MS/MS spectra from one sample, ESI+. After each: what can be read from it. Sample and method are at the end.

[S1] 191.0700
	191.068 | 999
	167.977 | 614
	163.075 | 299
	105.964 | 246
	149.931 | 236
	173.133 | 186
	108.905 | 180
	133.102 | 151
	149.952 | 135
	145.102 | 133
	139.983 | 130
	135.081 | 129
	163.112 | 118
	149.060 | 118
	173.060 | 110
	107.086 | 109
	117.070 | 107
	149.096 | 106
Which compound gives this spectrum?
Mass differences fit H2O to 173.060, CO to 163.075, C2H2O to 149.060, C2H2O3 to 117.070. Small ions: 135.081 C9H11O+, 117.070 C9H9+, 107.086 C8H11+. No confident formula. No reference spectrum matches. Observed at 11.0 min.

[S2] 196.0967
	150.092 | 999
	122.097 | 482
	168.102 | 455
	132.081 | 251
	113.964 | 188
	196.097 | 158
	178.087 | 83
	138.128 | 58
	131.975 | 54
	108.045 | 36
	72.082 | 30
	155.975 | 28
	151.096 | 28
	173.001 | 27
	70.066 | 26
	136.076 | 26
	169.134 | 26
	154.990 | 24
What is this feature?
[M+H]+ of C10H13NO3; best candidate, uncertain: 2-(2-formylpyrrol-1-yl)-3-methylbutanoic acid, CC(C)C(C(=O)O)n1cccc1C=O. Observed at 11.0 min.
Annotated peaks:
  122.097 C8H12N+ loss of C2H2O3
  132.081 C9H10N+ loss of CH2O2 + H2O
  150.092 C9H12NO+ loss of CH2O2
  168.102 C9H14NO2+ loss of CO
  178.087 C10H12NO2+ loss of H2O
  196.097 C10H14NO3+ precursor
Ranked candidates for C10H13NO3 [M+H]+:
  2-(2-formylpyrrol-1-yl)-3-methylbutanoic acid, CC(C)C(C(=O)O)n1cccc1C=O 0.53
  5-formyl-4-(2-methylpropyl)-1H-pyrrole-3-carboxylic acid, CC(C)Cc1c(C(=O)O)c[nH]c1C=O 0.04
  3-tert-butyl-4-formyl-1H-pyrrole-2-carboxylic acid, CC(C)(C)c1c(C=O)c[nH]c1C(=O)O 0.03
  something else 0.40

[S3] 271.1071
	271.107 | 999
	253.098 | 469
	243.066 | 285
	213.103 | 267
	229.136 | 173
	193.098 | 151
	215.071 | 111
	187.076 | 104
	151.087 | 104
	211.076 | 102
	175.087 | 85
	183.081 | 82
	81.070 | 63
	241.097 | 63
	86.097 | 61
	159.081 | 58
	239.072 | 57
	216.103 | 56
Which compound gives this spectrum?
Likely calcium adduct ion: CaC9H19N4O3+. Observed at 11.0 min.

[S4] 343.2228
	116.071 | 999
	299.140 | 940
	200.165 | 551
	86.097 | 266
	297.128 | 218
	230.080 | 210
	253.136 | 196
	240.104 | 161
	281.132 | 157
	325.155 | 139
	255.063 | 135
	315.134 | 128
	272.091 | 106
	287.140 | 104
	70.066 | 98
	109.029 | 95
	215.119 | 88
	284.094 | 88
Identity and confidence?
Ion C17H31N2O5+, likely [M+H]+ of C17H30N2O5; structure open. Observed at 11.0 min.

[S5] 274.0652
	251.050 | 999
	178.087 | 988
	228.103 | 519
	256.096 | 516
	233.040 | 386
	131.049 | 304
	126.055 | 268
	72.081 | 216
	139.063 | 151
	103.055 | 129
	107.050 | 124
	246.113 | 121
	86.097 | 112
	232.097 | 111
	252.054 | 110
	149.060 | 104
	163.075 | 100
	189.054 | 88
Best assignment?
Small ions: 107.050 C7H7O+, 103.055 C8H7+, 72.081 C4H10N+. No confident formula. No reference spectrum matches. Observed at 11.0 min.

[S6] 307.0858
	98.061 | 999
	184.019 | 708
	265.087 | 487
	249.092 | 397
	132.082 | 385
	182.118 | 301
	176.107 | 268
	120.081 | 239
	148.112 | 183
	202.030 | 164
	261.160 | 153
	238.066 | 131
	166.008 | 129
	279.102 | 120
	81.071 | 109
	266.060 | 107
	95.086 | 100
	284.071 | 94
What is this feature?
Small ions: 148.112 C10H14N+, 132.082 C9H10N+, 120.081 C8H10N+, 98.061 C5H8NO+, 95.086 C7H11+, 81.071 C6H9+. Often a marker: 120.081 (phenylalanine immonium); isomers are possible. No confident formula. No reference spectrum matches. Observed at 11.0 min.

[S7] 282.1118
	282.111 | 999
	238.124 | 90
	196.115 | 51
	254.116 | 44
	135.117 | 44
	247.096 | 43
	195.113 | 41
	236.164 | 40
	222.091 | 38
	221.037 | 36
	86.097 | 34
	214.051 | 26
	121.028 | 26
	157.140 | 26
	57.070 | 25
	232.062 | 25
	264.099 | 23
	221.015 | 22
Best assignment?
Mass differences fit CO2 to 238.124, C2H4O2 to 222.091, C5H8 to 214.051. Small ions: 135.117 C10H15+, 86.097 C5H12N+, 57.070 C4H9+. Often a marker: 86.097 (leucine or isoleucine immonium); isomers are possible. No confident formula. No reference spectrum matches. Observed at 11.0 min.

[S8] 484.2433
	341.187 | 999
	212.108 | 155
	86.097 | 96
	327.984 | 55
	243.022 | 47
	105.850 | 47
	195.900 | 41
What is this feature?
Small ions: 86.097 C5H12N+. Ranked ion formulas (unconfirmed): C22H40NNaO7P+ 0.29. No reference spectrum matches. Observed at 11.0 min.

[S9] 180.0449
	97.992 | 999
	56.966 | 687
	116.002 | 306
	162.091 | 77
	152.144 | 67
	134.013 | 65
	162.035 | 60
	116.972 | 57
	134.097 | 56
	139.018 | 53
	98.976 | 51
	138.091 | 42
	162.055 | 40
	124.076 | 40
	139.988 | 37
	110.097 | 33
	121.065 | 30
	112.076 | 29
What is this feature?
Likely calcium adduct ion: CaC6H10N3O+. Observed at 11.0 min.

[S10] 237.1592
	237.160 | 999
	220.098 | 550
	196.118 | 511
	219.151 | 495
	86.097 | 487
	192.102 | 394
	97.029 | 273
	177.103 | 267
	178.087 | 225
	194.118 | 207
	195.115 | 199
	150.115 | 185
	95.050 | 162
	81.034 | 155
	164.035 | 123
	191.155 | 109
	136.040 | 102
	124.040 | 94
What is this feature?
Tentative composition C13H21N2O2+. Observed at 11.0 min.
Annotated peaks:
  81.034 C5H5O+
  86.097 C5H12N+
  95.050 C6H7O+
  97.029 C5H5O2+
  124.040 C6H6NO2+
  136.040 C7H6NO2+
  150.115 C9H14N2+•
  177.103 C10H13N2O+ loss of C3H8O
  178.087 C10H12NO2+ loss of C3H9N
  191.155 C12H19N2+ loss of CH2O2
  192.102 C11H14NO2+ loss of C2H7N
  194.118 C11H16NO2+ loss of C2H5N
  219.151 C13H19N2O+ loss of H2O
  237.160 C13H21N2O2+ precursor

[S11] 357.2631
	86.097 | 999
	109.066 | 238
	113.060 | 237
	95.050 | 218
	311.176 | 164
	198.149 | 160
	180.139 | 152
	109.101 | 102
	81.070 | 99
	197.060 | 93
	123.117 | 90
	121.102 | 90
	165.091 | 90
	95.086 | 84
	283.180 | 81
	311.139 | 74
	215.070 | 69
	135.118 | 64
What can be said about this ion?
Small ions: 135.118 C10H15+, 121.102 C9H13+, 113.060 C6H9O2+, 109.101 C8H13+, 109.066 C7H9O+, 95.086 C7H11+, 95.050 C6H7O+, 86.097 C5H12N+, 81.070 C6H9+. Often a marker: 86.097 (leucine or isoleucine immonium); isomers are possible. No confident formula. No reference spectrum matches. Observed at 11.0 min.

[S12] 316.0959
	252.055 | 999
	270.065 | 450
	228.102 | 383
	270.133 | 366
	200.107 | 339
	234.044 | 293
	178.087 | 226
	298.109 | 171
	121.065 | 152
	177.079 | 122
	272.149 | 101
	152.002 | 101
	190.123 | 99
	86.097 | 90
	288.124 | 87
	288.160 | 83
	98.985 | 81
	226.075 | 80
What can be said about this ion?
Reads as metal adduct ion. Observed at 11.0 min.

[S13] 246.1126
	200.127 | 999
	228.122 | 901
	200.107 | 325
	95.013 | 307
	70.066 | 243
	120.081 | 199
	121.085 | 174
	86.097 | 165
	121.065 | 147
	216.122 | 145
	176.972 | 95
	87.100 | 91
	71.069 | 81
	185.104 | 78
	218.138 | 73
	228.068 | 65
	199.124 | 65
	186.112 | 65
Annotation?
Tentative composition C14H16NO3+. This ion alone may not settle the call. Observed at 11.0 min.

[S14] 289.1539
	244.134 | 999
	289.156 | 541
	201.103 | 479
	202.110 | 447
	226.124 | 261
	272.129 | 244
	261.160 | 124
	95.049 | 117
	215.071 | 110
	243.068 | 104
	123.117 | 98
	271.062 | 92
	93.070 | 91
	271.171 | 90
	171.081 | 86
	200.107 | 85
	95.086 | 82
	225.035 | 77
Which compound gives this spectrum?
Tentative composition C16H21N2O3+. Observed at 11.0 min.
Annotated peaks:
  93.070 C7H9+
  95.049 C6H7O+
  95.086 C7H11+
  123.117 C9H15+
  171.081 C12H11O+
  200.107 C13H14NO+ loss of C3H7NO2
  201.103 C12H13N2O+ loss of C4H8O2
  215.071 C13H11O3+ loss of C3H10N2
  226.124 C15H16NO+ loss of CH5NO2
  244.134 C15H18NO2+ loss of CH3NO
  261.160 C15H21N2O2+ loss of CO
  272.129 C16H18NO3+ loss of NH3
  289.156 C16H21N2O3+ precursor

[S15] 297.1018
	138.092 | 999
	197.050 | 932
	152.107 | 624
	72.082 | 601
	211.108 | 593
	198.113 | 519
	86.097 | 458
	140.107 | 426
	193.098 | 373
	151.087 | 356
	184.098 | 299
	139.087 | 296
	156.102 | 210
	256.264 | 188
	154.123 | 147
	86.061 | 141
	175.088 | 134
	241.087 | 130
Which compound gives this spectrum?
Small ions: 156.102 C8H14NO2+, 152.107 C9H14NO+, 151.087 C8H11N2O+, 140.107 C8H14NO+, 139.087 C7H11N2O+, 138.092 C8H12NO+, 86.097 C5H12N+, 86.061 C4H8NO+, 72.082 C4H10N+. Often a marker: 86.097 (leucine or isoleucine immonium); isomers are possible. Ranked ion formulas (unconfirmed): C12H17N4O3S+ 0.17. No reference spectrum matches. Observed at 11.0 min.

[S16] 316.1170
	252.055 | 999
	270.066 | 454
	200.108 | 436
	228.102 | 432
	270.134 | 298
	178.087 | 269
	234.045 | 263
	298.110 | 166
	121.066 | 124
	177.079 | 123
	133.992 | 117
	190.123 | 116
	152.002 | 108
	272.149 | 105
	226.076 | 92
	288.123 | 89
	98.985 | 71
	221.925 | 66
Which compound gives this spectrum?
Likely calcium adduct ion: CaC11H22N3O5+. Observed at 11.0 min.

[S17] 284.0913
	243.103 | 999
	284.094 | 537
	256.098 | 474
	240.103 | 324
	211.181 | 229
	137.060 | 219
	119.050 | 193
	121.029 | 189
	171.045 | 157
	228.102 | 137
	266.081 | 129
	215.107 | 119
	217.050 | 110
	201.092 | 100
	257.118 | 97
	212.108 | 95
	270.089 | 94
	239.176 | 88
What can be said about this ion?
Tentative composition C16H14NO4+. Observed at 11.0 min.
Annotated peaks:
  119.050 C8H7O+
  121.029 C7H5O2+
  137.060 C8H9O2+
  171.045 C11H7O2+
  201.092 C13H13O2+ loss of C3HNO2
  212.108 C14H14NO+ loss of C2O3
  217.050 C12H9O4+ loss of C4H5N
  228.102 C14H14NO2+ loss of C2O2
  240.103 C15H14NO2+ loss of CO2
  256.098 C15H14NO3+ loss of CO
  284.094 C16H14NO4+ precursor

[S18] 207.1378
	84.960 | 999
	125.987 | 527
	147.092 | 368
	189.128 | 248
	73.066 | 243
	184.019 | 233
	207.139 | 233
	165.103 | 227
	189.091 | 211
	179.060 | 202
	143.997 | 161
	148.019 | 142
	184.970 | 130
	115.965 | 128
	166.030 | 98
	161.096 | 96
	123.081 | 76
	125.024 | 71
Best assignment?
Tentative composition C13H19O2+. Some main peaks are unassigned, so the spectrum may be mixed. Observed at 11.0 min.

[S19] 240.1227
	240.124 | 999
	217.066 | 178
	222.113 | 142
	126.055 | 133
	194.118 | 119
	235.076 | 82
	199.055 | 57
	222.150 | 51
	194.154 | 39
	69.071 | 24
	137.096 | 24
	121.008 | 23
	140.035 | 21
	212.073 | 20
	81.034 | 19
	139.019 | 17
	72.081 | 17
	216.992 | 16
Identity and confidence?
Ion C12H18NO4+, likely [M+H]+ of C12H17NO4; structure open. This scan alone may not settle the call. Observed at 11.0 min.
Annotated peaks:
  69.071 C5H9+
  72.081 C4H10N+
  81.034 C5H5O+
  126.055 C6H8NO2+
  137.096 C9H13O+
  140.035 C6H6NO3+
  194.118 C11H16NO2+ loss of CH2O2
  222.113 C12H16NO3+ loss of H2O
  240.124 C12H18NO4+ precursor

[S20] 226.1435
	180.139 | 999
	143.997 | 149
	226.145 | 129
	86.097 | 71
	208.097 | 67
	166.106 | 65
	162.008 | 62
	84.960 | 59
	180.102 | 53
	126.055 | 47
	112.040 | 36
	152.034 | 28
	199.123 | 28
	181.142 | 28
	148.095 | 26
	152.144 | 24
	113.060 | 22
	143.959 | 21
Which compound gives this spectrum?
Ion C12H20NO3+, likely [M+H]+ of C12H19NO3; structure open. Observed at 11.0 min.
Annotated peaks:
  86.097 C5H12N+
  126.055 C6H8NO2+
  180.102 C10H14NO2+ loss of C2H6O
  180.139 C11H18NO+ loss of CH2O2
  226.145 C12H20NO3+ precursor

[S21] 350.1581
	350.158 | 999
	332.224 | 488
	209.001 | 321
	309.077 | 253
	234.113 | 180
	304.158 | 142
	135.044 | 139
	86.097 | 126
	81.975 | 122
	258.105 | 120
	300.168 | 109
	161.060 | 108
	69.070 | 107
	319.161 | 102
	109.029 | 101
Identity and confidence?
Small ions: 109.029 C6H5O2+, 86.097 C5H12N+, 69.070 C5H9+. Often a marker: 86.097 (leucine or isoleucine immonium); isomers are possible. No confident formula. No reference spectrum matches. Observed at 11.0 min.

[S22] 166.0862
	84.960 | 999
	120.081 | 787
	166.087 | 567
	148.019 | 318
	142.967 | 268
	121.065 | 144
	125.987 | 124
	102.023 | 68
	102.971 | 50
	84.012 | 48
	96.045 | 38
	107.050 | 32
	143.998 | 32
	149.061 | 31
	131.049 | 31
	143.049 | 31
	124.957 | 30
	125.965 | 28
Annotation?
Composition C9H12NO2+; not identified further. Observed at 11.0 min.

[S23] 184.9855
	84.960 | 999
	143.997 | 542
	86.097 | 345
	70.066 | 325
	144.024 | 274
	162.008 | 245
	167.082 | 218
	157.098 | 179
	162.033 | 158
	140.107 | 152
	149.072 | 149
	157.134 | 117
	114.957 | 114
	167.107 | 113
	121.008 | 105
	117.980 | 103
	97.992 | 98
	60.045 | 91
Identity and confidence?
No confident formula. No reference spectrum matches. Observed at 11.0 min.

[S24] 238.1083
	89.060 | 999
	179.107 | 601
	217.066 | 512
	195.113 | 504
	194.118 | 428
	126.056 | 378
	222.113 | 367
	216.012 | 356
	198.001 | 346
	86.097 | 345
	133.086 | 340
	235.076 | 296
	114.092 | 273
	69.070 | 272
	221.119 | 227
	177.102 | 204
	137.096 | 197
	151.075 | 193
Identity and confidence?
Mass differences fit CO2 to 194.118. Small ions: 126.056 C6H8NO2+, 114.092 C6H12NO+, 89.060 C4H9O2+, 86.097 C5H12N+, 69.070 C5H9+. Often a marker: 89.060 (polyethylene glycol unit), 86.097 (leucine or isoleucine immonium); isomers are possible. No confident formula. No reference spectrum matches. Observed at 11.0 min.

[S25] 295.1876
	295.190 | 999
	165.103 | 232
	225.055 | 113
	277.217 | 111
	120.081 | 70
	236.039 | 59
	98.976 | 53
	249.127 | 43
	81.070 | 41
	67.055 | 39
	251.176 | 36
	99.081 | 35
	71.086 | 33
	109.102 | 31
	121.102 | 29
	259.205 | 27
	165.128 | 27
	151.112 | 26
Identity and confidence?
Small ions: 120.081 C8H10N+, 109.102 C8H13+, 99.081 C6H11O+, 81.070 C6H9+, 71.086 C5H11+, 67.055 C5H7+. Often a marker: 120.081 (phenylalanine immonium); isomers are possible. No confident formula. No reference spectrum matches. Observed at 11.0 min.

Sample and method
Source given for the study: cereal vinegar sediment (food)
Instrument: Q Exactive HF-X
Extract: 80% methanol
Material: cereal vinegar sediment
Method: positive mode, HSS T3, Q Exactive HF-X
Study: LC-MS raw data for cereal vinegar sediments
Tags: cereal vinegar sediment, LC-MS
MassIVE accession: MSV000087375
